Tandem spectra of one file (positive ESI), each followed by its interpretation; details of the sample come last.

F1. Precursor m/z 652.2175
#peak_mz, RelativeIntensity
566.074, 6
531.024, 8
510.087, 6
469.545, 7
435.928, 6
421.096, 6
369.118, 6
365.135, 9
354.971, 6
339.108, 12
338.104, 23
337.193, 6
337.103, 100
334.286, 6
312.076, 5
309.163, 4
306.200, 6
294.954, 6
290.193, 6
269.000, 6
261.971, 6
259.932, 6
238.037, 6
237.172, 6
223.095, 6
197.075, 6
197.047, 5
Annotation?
Tentative composition C36H36NaO10+. The selected precursor is its M+1 isotope peak. tR 0.9 min.

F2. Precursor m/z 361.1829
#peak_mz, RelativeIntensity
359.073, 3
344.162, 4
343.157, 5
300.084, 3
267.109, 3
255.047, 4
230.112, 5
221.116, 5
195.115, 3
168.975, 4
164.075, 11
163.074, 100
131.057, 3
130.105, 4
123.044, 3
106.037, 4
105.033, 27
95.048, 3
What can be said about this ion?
Tentative composition C20H26NO5+. The selected precursor is its M+1 isotope peak. tR 0.7 min.

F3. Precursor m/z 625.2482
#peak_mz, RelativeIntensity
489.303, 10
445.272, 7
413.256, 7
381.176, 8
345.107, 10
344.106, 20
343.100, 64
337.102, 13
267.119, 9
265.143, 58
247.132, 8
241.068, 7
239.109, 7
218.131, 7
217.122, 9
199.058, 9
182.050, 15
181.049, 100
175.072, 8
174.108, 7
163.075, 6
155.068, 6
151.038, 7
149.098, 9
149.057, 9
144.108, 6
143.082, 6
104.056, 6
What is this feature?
Tentative composition C30H41O14+. tR 3.3 min.
Candidates for C30H40O14 [M+H]+, with the chance of each: COc1cc(C(=O)OCC2OC(OC3CC4(C)COC(C)(C3)C4(O)C=CC(C)=CC(=O)O)C(O)C(O)C2O)cc(OC)c1O, p=0.29; none of these, p=0.71

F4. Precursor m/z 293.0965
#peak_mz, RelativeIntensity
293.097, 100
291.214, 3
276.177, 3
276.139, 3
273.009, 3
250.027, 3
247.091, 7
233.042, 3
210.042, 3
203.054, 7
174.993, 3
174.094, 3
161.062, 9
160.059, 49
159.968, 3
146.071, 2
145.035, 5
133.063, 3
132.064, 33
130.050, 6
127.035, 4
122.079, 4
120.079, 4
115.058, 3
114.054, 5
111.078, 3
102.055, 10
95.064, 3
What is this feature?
Peaks explained: 160.059 C6H10NO4+, 132.064 C5H10NO3+. [M+H]+ of C10H16N2O8; best candidate, uncertain: EDTA, O=C(O)CN(CCN(CC(=O)O)CC(=O)O)CC(=O)O. Class: Carboxylic acids and derivatives. tR 0.3 min.
Candidates for C10H16N2O8 [M+H]+, with the chance of each: EDTA, O=C(O)CN(CCN(CC(=O)O)CC(=O)O)CC(=O)O, p=0.61; O=COCN(CCN(CC(=O)O)CC(=O)O)COC=O, p=0.06; none of these, p=0.33

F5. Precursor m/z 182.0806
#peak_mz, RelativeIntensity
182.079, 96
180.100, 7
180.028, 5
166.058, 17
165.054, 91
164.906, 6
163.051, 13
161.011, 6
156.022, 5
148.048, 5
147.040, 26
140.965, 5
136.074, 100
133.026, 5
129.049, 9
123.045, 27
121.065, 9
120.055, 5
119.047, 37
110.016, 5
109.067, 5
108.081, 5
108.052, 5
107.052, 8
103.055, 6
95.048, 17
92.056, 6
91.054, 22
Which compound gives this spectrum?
[M+H]+ of C9H11NO3, probably Tyrosine, NC(Cc1ccc(O)cc1)C(=O)O. Class: Carboxylic acids and derivatives. tR 0.3 min.
Candidates for C9H11NO3 [M+H]+, with the chance of each: Tyrosine, NC(Cc1ccc(O)cc1)C(=O)O, p=0.89; none of these, p=0.11

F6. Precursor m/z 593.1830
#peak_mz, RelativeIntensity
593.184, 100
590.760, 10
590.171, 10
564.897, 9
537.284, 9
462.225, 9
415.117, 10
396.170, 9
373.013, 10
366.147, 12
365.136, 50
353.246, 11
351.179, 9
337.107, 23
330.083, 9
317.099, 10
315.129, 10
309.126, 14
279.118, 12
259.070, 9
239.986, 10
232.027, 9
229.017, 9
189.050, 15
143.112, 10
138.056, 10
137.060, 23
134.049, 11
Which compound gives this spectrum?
Ion C26H34NaO14+, likely [M+Na]+ of C26H34O14; structure open. This ion alone may not settle the call. tR 2.6 min.

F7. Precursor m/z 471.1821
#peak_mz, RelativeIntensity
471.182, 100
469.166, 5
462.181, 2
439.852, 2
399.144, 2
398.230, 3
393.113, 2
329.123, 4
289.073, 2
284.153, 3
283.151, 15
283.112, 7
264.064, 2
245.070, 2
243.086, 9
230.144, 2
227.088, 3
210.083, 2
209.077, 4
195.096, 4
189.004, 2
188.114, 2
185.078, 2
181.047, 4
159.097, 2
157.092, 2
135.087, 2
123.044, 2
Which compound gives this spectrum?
Tentative composition C20H32NaO11+. This spectrum alone may not be enough to confirm it. tR 2.4 min.
Candidates for C20H32O11 [M+Na]+, with the chance of each: COc1cc(OC(CO)COC2OC(CO)C(O)C(O)C2O)c(OC)cc1CCCO, p=0.14; COc1cc(CCCO)cc(OC)c1OC(CO)COC1OC(CO)C(O)C(O)C1O (in silico), p=0.10; none of these, p=0.76

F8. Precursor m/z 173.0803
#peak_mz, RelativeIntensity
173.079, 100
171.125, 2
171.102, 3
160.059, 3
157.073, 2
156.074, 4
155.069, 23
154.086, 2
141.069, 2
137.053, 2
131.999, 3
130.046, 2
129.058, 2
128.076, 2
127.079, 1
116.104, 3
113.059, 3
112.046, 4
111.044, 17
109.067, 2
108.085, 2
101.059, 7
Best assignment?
Tentative composition C8H13O4+. This scan alone may not settle the call. tR 2.7 min.
Candidates for C8H12O4 [M+H]+, with the chance of each: 1,4,9-trioxaspiro[4.6]undecan-8-one, O=C1CCC2(CCO1)OCCO2, p=0.14; 7-hydroxy-1,4-dioxaspiro[4.5]decan-8-one, O=C1CCC2(CC1O)OCCO2, p=0.03; none of these, p=0.83

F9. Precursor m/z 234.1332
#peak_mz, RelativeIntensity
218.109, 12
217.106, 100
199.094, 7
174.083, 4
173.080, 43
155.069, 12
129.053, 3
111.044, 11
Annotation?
[M+NH4]+ of C10H16O5, probably Lactone G (AA-DEG), O=C1CCCCC(=O)OCCOCCO1. tR 2.7 min.
Candidates for C10H16O5 [M+NH4]+, with the chance of each: Lactone G (AA-DEG), O=C1CCCCC(=O)OCCOCCO1, p=0.84; none of these, p=0.16

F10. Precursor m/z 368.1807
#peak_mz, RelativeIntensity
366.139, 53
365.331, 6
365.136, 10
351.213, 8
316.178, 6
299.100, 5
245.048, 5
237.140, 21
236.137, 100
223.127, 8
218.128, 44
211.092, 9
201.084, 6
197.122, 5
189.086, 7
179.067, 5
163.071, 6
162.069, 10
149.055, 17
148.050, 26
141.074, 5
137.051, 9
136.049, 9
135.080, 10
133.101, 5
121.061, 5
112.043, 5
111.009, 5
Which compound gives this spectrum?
Ion C17H26N3O6+, likely [M+H]+ of C17H25N3O6; structure open. Class: Pyrimidine nucleosides. This scan alone may not settle the call. tR 3.0 min.
Candidates for C17H25N3O6 [M+H]+, with the chance of each: CCCCCC(O)c1cnc2ccn(C3OC(CO)C(O)C3O)c(=O)n12 (in silico), p=0.12; none of these, p=0.88

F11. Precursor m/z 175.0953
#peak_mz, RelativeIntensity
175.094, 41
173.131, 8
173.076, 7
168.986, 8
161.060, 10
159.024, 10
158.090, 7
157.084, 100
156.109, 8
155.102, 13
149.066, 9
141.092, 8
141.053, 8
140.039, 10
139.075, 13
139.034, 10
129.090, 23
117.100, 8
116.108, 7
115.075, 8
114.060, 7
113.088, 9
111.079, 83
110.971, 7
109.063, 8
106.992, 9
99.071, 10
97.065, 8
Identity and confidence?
Ion C8H15O4+, likely [M+H]+ of C8H14O4; structure open. tR 2.6 min.

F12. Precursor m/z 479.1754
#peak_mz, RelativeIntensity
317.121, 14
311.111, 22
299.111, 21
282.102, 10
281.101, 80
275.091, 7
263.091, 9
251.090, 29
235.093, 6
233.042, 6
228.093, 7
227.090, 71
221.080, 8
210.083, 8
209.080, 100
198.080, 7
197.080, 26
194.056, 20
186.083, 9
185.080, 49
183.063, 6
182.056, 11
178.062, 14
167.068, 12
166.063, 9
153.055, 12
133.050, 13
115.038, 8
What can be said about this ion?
Fragments: 281.101 C14H17O6+, 227.090 C11H15O5+, 209.080 C11H13O4+. Likely Kelampayoside A, COc1cc(OC2OC(COC3OCC(O)(CO)C3O)C(O)C(O)C2O)cc(OC)c1OC or a close isomer (C20H30O13, [M+H]+). Class: Organooxygen compounds. tR 2.2 min.
Candidates for C20H30O13 [M+H]+, with the chance of each: Kelampayoside A, COc1cc(OC2OC(COC3OCC(O)(CO)C3O)C(O)C(O)C2O)cc(OC)c1OC, p=0.24; COc1cc(OC2OC(COC3OCC(O)C(O)C3O)C(O)C(O)C2O)cc(OC)c1OC, p=0.03; none of these, p=0.73

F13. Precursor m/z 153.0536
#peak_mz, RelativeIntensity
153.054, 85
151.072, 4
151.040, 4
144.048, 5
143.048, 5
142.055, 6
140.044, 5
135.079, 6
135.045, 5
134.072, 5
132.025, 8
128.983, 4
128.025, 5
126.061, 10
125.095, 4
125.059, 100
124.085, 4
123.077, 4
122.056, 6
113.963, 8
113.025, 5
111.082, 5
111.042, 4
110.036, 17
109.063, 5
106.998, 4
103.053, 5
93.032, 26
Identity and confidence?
Tentative composition C8H9O3+. tR 2.3 min.

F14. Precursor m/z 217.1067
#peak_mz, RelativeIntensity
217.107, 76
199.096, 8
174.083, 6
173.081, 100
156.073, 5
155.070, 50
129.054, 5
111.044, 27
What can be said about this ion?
[M+H]+ of C10H16O5; best candidate, uncertain: Lactone G (AA-DEG), O=C1CCCCC(=O)OCCOCCO1. This scan alone may not settle the call. tR 2.7 min.
Candidates for C10H16O5 [M+H]+, with the chance of each: Lactone G (AA-DEG), O=C1CCCCC(=O)OCCOCCO1, p=0.54; none of these, p=0.46

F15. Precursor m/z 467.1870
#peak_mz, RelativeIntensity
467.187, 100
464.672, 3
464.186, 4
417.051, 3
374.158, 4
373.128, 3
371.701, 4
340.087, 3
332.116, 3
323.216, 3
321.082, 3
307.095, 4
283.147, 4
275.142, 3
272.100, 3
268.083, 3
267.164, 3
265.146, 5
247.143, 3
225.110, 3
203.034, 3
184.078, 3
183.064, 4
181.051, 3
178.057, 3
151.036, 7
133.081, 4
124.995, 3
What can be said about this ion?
Ion formula C21H32NaO10+; adduct and structure open. This ion alone may not settle the call. tR 2.5 min.

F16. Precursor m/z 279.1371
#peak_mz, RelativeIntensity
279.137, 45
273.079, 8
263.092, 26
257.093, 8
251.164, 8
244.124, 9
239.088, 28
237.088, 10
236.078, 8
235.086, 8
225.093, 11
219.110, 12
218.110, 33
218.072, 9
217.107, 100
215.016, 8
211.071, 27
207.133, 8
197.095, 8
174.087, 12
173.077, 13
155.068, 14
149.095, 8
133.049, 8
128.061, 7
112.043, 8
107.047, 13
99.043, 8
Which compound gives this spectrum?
Ion formula C19H19O2+; adduct and structure open. This scan alone may not settle the call. Some main peaks are unassigned, so the spectrum may be mixed. tR 2.7 min.

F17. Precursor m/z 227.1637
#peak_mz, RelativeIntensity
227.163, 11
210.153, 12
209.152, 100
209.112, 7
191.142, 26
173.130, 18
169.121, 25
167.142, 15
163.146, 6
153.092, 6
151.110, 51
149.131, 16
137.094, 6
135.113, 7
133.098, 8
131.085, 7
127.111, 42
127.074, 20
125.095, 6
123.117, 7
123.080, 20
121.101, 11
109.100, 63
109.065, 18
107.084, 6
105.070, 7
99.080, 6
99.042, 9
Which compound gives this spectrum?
Main product ions: 209.152 C13H21O2+, 151.110 C10H15O+, 109.100 C8H13+. Ion C13H23O3+, likely [M+H]+ of C13H22O3; structure open. tR 2.9 min.
Candidates for C13H22O3 [M+H]+, with the chance of each: 6,6-dimethyl-2,5,10-undecanetrione, CC(=O)CCCC(C)(C)C(=O)CCC(C)=O, p=0.19; none of these, p=0.81

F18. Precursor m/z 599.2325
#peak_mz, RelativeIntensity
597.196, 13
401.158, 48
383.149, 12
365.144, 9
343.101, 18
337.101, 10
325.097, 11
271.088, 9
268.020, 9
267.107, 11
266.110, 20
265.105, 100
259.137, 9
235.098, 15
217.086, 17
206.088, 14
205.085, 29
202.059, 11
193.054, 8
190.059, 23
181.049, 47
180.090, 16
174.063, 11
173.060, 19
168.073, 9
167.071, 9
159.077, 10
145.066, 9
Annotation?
Assigned ions: 401.158 C22H25O7+, 343.101 C15H19O9+, 265.105 C14H17O5+, 205.085 C12H13O3+, 181.049 C9H9O4+, 173.060 C11H9O2+. Tentative composition C28H39O14+. tR 3.0 min.
Candidates for C28H38O14 [M+H]+, with the chance of each: COc1cc(C2OC(c3cc(OC)c(OC4OC(CO)C(O)C(O)C4O)c(OC)c3)C(CO)C2CO)cc(OC)c1O, p=0.18; ligraminol B, COc1cc(C2OC(c3cc(OC)c(O)c(OC)c3)C(COC3OC(CO)C(O)C(O)C3O)C2CO)cc(OC)c1O, p=0.11; none of these, p=0.71

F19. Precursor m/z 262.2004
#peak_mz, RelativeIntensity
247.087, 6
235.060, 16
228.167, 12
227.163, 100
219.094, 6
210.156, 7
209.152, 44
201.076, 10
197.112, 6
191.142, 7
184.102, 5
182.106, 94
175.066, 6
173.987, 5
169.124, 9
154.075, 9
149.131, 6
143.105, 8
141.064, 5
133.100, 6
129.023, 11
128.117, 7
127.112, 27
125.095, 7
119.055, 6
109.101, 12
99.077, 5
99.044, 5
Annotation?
Ion C13H28NO4+, likely [M+NH4]+ of C13H24O4; structure open. This scan alone may not settle the call. tR 2.9 min.

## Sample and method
Species: Homo sapiens
Instrument: maXis
Preparation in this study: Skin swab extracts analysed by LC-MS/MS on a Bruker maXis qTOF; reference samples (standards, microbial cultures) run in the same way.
Material: skin swab
Title: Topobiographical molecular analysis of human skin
